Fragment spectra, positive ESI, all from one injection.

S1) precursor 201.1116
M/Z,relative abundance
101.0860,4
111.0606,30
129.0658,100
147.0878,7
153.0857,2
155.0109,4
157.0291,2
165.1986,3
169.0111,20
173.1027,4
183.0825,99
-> Best ion formula, uncertain: C10H17O4+. A better scan would help confirm this. Some main peaks are unassigned, so the spectrum may be mixed. Retention 1.3 min.

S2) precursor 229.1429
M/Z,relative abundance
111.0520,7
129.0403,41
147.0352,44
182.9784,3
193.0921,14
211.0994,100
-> Composition C12H21O4+; not identified further. A better scan would help confirm this. Some main peaks are unassigned, so the spectrum may be mixed. Retention 1.3 min.

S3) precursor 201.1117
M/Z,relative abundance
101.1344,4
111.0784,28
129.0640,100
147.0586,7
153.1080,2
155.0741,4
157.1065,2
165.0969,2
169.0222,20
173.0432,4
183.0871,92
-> Best ion formula, uncertain: C10H17O4+. A better scan would help confirm this. Some main peaks are unassigned, so the spectrum may be mixed. Retention 1.2 min.

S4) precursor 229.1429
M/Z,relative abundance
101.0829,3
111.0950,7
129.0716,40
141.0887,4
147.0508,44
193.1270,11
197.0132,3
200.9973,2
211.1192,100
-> Best ion formula, uncertain: C12H21O4+. A better scan would help confirm this. Some main peaks are unassigned, so the spectrum may be mixed. Retention 1.2 min.

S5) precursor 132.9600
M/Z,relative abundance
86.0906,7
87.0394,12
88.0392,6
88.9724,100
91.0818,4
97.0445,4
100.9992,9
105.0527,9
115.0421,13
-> Reads as inorganic or metal-containing ion. A better scan would help confirm this. Retention 1.3 min.

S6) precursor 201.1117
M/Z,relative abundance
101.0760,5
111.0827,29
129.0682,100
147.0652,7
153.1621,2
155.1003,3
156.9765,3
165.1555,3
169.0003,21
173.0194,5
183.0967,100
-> Best ion formula, uncertain: C10H17O4+. A better scan would help confirm this. Some main peaks are unassigned, so the spectrum may be mixed. Retention 1.2 min.

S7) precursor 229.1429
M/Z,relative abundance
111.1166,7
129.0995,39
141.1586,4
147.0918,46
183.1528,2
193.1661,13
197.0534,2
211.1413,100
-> Best ion formula, uncertain: C12H21O4+. A better scan would help confirm this. Some main peaks are unassigned, so the spectrum may be mixed. Retention 1.2 min.

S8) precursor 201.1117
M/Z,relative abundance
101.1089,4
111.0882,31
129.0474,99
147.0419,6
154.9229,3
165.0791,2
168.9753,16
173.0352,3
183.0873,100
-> Best ion formula, uncertain: C10H17O4+. A better scan would help confirm this. Some main peaks are unassigned, so the spectrum may be mixed. Retention 1.2 min.

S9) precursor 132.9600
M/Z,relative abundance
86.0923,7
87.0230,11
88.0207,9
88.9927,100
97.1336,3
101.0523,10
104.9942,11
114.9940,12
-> Reads as inorganic or metal-containing ion. A better scan would help confirm this. Retention 1.2 min.

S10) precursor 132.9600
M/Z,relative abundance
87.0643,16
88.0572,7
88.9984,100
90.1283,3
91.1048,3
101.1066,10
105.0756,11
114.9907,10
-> Reads as inorganic or metal-containing ion. A better scan would help confirm this. Retention 1.3 min.

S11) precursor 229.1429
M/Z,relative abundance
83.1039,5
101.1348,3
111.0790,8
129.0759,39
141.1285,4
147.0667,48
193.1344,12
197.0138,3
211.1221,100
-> Composition C12H21O4+; not identified further. A better scan would help confirm this. Some main peaks are unassigned, so the spectrum may be mixed. Retention 1.3 min.

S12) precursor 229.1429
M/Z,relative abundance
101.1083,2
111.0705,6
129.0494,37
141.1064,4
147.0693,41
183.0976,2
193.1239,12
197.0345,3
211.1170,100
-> Best ion formula, uncertain: C12H21O4+. A better scan would help confirm this. Some main peaks are unassigned, so the spectrum may be mixed. Retention 1.3 min.

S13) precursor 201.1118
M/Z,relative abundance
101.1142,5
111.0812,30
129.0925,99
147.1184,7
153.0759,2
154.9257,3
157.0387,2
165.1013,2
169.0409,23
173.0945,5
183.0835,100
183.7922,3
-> Best ion formula, uncertain: C10H17O4+. A better scan would help confirm this. Retention 1.2 min.
Assigned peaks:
m/z 129.0925 C7H13O2+ (loss of C3H4O2)
m/z 111.0812 C7H11O+ (loss of C3H6O3)

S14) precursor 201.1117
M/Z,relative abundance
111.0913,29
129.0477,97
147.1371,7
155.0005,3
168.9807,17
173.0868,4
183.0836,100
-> Best ion formula, uncertain: C10H17O4+. A better scan would help confirm this. Some main peaks are unassigned, so the spectrum may be mixed. Retention 1.3 min.

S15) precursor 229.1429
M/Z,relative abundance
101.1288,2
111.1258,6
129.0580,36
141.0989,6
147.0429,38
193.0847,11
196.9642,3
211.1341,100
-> Best ion formula, uncertain: C12H21O4+. A better scan would help confirm this. Retention 1.2 min.
Assigned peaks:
m/z 211.1341 C12H19O3+ (loss of H2O)

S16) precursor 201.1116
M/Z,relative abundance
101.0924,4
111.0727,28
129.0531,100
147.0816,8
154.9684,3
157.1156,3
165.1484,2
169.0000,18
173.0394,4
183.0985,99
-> Best ion formula, uncertain: C10H17O4+. A better scan would help confirm this. Retention 1.3 min.

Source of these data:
Source: Homo sapiens
Acquired on: LTQ Orbitrap Velos (Thermo Scientific)
Sample: material: maternal plasma
Study: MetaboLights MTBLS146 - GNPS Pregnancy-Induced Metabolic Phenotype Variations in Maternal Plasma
